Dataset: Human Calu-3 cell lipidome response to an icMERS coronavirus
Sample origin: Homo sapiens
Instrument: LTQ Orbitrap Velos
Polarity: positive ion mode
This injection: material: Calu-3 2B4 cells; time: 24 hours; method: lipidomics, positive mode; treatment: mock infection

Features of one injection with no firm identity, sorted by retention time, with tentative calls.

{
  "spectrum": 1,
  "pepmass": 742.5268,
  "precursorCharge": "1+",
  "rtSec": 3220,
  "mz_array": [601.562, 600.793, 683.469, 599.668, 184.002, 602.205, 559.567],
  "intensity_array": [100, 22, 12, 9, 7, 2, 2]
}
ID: Ion formula probably C41H75NO8P+. The selected precursor is its M+2 isotope peak.

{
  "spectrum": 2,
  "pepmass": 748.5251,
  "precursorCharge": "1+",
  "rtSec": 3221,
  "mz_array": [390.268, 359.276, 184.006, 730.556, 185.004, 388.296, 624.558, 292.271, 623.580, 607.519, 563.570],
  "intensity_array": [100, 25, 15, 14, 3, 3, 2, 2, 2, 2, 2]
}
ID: Ion formula probably C43H75NO7P+. A better scan would help confirm this.

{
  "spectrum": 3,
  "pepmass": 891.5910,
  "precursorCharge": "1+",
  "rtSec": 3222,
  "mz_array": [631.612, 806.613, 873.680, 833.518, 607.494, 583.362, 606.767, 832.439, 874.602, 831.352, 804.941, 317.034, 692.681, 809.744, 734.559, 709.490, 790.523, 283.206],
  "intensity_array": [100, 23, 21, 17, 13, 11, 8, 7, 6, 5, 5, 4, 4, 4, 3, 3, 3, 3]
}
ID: Tentatively the lipid PI 38:2 (C47H87O13P, [M+H]+). This ion alone may not settle the call.
Fragment ions: 607.494 = C37H67O6+; 631.612 = C39H84O3P+; 833.518 = C43H78O13P+ (loss of C4H10)

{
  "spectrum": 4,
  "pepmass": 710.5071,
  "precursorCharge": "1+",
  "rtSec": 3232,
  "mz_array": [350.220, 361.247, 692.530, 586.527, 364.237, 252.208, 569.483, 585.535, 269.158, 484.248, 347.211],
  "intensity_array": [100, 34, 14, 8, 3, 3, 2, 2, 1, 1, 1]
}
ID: Composition C40H73NO7P+; not identified further. Class: Glycerophospholipids. A better scan would help confirm this.

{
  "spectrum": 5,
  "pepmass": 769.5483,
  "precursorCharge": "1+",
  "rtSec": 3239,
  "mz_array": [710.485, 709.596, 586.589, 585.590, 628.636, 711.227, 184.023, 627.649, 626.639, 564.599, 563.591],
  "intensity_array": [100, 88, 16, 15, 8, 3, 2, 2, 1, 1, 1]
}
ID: Tentatively the lipid PE 36:1 (C41H80NO8P, [M+Na]+). The selected precursor is its M+1 isotope peak.

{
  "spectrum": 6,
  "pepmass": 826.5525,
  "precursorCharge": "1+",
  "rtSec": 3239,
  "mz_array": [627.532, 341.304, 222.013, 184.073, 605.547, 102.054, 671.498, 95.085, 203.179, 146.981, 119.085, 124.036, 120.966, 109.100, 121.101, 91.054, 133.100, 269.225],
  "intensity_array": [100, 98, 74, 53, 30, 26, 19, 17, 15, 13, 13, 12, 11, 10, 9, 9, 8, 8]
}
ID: Fragments with one fitting formula: 133.100 C10H13+, 121.101 C9H13+, 119.085 C9H11+, 109.100 C8H13+, 102.054 C4H8NO2+, 95.085 C7H11+, 91.054 C7H7+.

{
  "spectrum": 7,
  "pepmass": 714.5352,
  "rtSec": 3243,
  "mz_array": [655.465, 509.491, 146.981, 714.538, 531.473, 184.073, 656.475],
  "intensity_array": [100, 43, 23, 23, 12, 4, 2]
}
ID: Probably PC O-30:0, C38H78NO7P, as [M+Na]+.
Fragment ions: 146.981 = C2H5NaO4P+; 509.491 = C33H65O3+; 531.473 = C33H64NaO3+ (loss of C5H14NO4P); 655.465 = C35H69NaO7P+ (loss of C3H9N); 714.538 = C38H78NNaO7P+ (precursor)

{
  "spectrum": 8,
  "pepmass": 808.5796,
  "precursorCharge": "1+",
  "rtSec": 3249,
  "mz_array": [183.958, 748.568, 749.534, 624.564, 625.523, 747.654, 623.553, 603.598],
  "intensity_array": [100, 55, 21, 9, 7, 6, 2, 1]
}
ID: Ion formula probably C46H83NO8P+. Much of the strong signal is not assigned to this ion.
